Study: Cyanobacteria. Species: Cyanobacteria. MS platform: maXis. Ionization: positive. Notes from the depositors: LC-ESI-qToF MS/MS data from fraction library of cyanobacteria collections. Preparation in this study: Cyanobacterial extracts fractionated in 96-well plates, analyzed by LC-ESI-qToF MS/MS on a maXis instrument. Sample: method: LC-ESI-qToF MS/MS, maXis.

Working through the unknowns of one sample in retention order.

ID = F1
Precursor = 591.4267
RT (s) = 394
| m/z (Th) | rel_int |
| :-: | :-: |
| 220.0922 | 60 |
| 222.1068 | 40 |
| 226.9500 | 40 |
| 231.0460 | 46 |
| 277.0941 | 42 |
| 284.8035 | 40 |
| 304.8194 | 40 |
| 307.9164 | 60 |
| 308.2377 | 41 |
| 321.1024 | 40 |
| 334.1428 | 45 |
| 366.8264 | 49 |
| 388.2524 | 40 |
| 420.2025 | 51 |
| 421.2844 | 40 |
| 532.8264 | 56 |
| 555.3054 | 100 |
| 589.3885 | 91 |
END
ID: Ion formula C35H59O7+; adduct and structure open. This scan alone may not settle the call.

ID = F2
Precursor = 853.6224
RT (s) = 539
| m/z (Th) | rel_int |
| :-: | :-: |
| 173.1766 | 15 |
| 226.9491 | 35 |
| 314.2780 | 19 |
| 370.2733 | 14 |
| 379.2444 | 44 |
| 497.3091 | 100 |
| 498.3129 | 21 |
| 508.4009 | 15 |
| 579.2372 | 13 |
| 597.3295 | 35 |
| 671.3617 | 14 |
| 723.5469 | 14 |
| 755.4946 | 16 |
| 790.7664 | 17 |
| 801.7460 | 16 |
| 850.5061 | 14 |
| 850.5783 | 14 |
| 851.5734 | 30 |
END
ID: Tentative composition C54H84NaO6+. What was isolated is the M+2 isotope of that ion.

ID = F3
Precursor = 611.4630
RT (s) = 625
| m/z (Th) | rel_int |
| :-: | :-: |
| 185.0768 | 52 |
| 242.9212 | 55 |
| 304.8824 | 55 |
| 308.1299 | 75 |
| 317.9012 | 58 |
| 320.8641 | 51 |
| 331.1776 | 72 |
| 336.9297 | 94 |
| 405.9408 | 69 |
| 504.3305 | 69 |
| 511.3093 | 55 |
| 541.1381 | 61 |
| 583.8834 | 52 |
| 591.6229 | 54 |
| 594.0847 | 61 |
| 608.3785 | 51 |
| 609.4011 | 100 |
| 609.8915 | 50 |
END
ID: Tentative composition C39H63O5+. This scan alone may not settle the call.
